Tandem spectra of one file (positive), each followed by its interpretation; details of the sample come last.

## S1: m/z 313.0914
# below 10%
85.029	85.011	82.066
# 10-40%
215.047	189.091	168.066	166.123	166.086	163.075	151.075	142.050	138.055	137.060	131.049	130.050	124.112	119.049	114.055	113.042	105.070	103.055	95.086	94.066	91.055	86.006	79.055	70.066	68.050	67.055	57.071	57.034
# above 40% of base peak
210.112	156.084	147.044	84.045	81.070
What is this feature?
Precursor loses C6H8O6 to 137.060. Fragments with one fitting formula: 168.066 C8H10NO3+, 151.075 C9H11O2+, 142.050 C6H8NO3+, 138.055 C7H8NO2+, 130.050 C5H8NO3+, 114.055 C5H8NO2+, 105.070 C8H9+, 103.055 C8H7+, 94.066 C6H8N+, 91.055 C7H7+, 85.029 C4H5O2+, 81.070 C6H9+. Often a marker: 91.055 (benzyl or tropylium); isomers are possible. Formula: undetermined. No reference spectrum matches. CE 27.5.

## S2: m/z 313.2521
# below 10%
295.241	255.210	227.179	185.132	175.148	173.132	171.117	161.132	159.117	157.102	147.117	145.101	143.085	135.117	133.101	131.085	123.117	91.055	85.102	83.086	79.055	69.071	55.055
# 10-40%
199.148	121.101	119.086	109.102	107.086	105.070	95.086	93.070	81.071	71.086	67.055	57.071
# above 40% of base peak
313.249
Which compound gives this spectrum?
Precursor loses H2O to 295.241. Fragments with one fitting formula: 173.132 C13H17+, 171.117 C13H15+, 161.132 C12H17+, 159.117 C12H15+, 157.102 C12H13+, 147.117 C11H15+, 145.101 C11H13+, 143.085 C11H11+, 135.117 C10H15+, 133.101 C10H13+, 131.085 C10H11+, 123.117 C9H15+, 121.101 C9H13+, 119.086 C9H11+, 109.102 C8H13+, 107.086 C8H11+, 105.070 C8H9+, 95.086 C7H11+, 93.070 C7H9+, 91.055 C7H7+, 85.102 C6H13+, 83.086 C6H11+, 79.055 C6H7+. Often a marker: 91.055 (benzyl or tropylium); isomers are possible. Formula: undetermined. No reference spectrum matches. CE 27.5.

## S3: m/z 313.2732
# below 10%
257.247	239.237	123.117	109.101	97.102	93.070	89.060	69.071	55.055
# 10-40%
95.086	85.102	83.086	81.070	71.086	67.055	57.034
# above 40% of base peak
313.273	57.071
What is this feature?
Tentatively the lipid MG 16:0 (C19H38O4, [M+H-H2O]+). CE 27.5.
Fragment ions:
  55.055 = C4H7+
  57.034 = C3H5O+
  57.071 = C4H9+
  67.055 = C5H7+
  69.071 = C5H9+
  71.086 = C5H11+
  81.070 = C6H9+
  83.086 = C6H11+
  85.102 = C6H13+
  95.086 = C7H11+
  97.102 = C7H13+
  109.101 = C8H13+
  123.117 = C9H15+
  239.237 = C16H31O+ (C3H6O2 lost)
  257.247 = C16H33O2+ (C3H4O lost)
  313.273 = precursor

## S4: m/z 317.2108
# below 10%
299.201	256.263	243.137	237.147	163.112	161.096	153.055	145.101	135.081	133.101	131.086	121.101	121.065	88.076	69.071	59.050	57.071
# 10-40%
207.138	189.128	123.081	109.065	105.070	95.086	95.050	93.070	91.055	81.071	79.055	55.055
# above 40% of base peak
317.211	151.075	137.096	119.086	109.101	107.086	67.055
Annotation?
C20H29O3+; most likely C20H28O3 as [M+H]+. No structure assigned. CE 27.5.
Fragment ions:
  55.055 = C4H7+
  57.071 = C4H9+
  59.050 = C3H7O+
  67.055 = C5H7+
  69.071 = C5H9+
  79.055 = C6H7+
  81.071 = C6H9+
  91.055 = C7H7+
  93.070 = C7H9+
  95.050 = C6H7O+
  95.086 = C7H11+
  105.070 = C8H9+
  107.086 = C8H11+
  109.065 = C7H9O+
  109.101 = C8H13+
  119.086 = C9H11+
  121.065 = C8H9O+
  121.101 = C9H13+
  123.081 = C8H11O+
  131.086 = C10H11+
  133.101 = C10H13+
  135.081 = C9H11O+
  137.096 = C9H13O+
  145.101 = C11H13+
  151.075 = C9H11O2+
  153.055 = C8H9O3+
  161.096 = C11H13O+
  163.112 = C11H15O+
  189.128 = C13H17O+
  207.138 = C13H19O2+
  243.137 = C16H19O2+ (C4H10O lost)
  299.201 = C20H27O2+ (H2O lost)
  317.211 = precursor
Candidates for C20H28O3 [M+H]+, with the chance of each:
  hydroxyretinoate, CC(C=CC1=C(C)C(O)CCC1(C)C)=CC=CC(C)=CC(=O)O (0.18)
  CC(C=CC1=C(C)C(=O)C(O)CC1(C)C)=CC=CC(C)=CCO (0.07)
  CC(C=CC=C(C)C=CC(=O)C1(C)CC(O)CC1(C)C)=CC=O (0.05)
  CC(C=CC=C(C)C=CC12OC1(C)CC(O)CC2(C)C)=CC=O (in silico) (0.03)
  not listed (0.67)

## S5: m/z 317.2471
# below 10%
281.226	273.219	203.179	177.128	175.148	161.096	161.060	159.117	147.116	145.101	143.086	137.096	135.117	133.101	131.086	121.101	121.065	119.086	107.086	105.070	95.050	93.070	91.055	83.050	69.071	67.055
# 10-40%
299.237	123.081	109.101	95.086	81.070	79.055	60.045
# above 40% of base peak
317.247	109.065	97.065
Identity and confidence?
Tentatively 20-hydroxypregn-4-en-3-one, CC(O)C1CCC2C3CCC4=CC(=O)CCC4(C)C3CCC12C (C21H32O2, [M+H]+). CE 27.5.
Fragment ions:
  67.055 = C5H7+
  79.055 = C6H7+
  81.070 = C6H9+
  83.050 = C5H7O+
  91.055 = C7H7+
  93.070 = C7H9+
  95.050 = C6H7O+
  95.086 = C7H11+
  97.065 = C6H9O+
  105.070 = C8H9+
  107.086 = C8H11+
  109.065 = C7H9O+
  109.101 = C8H13+
  119.086 = C9H11+
  121.065 = C8H9O+
  121.101 = C9H13+
  123.081 = C8H11O+
  133.101 = C10H13+
  159.117 = C12H15+
  177.128 = C12H17O+
  281.226 = C21H29+ (2 H2O lost)
  299.237 = C21H31O+ (H2O lost)
  317.247 = precursor
Candidates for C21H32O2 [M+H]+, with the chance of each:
  20-hydroxypregn-4-en-3-one, CC(O)C1CCC2C3CCC4=CC(=O)CCC4(C)C3CCC12C (0.55)
  Calusterone, CC1CC2=CC(=O)CCC2(C)C2CCC3(C)C(CCC3(C)O)C12 (0.07)
  CC1CC2=CC(=O)CCC2(C)C2CCC3(C)C(O)CCC3C12C (0.04)
  not listed (0.34)

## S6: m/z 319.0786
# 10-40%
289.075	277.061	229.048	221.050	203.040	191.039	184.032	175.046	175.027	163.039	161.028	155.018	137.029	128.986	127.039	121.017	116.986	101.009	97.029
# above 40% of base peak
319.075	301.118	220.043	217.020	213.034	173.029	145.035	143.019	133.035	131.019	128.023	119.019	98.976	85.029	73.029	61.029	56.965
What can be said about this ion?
Fragments with one fitting formula: 127.039 C6H7O3+, 97.029 C5H5O2+, 85.029 C4H5O2+. Formula: undetermined. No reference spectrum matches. CE 27.5.

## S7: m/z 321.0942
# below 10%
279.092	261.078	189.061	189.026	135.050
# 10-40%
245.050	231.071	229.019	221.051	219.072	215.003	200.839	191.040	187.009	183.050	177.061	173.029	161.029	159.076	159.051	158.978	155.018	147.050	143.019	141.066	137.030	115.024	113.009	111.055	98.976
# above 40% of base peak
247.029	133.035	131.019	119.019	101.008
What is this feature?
Fragments with one fitting formula: 141.066 C6H9N2O2+, 111.055 C5H7N2O+. Formula: undetermined. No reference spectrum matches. CE 27.5.

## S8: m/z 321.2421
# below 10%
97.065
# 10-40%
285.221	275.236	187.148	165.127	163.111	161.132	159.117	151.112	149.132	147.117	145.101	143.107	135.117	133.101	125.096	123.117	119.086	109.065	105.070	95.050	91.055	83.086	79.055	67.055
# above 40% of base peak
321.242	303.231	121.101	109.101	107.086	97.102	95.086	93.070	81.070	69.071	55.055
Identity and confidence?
Ion formula probably C20H33O3+. CE 27.5.
Fragment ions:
  55.055 = C4H7+
  67.055 = C5H7+
  69.071 = C5H9+
  79.055 = C6H7+
  81.070 = C6H9+
  83.086 = C6H11+
  91.055 = C7H7+
  93.070 = C7H9+
  95.050 = C6H7O+
  95.086 = C7H11+
  97.065 = C6H9O+
  97.102 = C7H13+
  105.070 = C8H9+
  107.086 = C8H11+
  109.065 = C7H9O+
  109.101 = C8H13+
  119.086 = C9H11+
  121.101 = C9H13+
  123.117 = C9H15+
  125.096 = C8H13O+
  133.101 = C10H13+
  135.117 = C10H15+
  143.107 = C8H15O2+
  145.101 = C11H13+
  147.117 = C11H15+
  149.132 = C11H17+
  151.112 = C10H15O+
  159.117 = C12H15+
  161.132 = C12H17+
  163.111 = C11H15O+
  165.127 = C11H17O+
  187.148 = C14H19+
  275.236 = C19H31O+ (CH2O2 lost)
  285.221 = C20H29O+ (2 H2O lost)
  303.231 = C20H31O2+ (H2O lost)
  321.242 = precursor

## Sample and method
Species named by the depositors: Kadsura longipedunculata
Acquired on: Q Exactive
Dataset: Reference metabolome of Kadsura longipedunculata, several tissues, redundant spectra removed
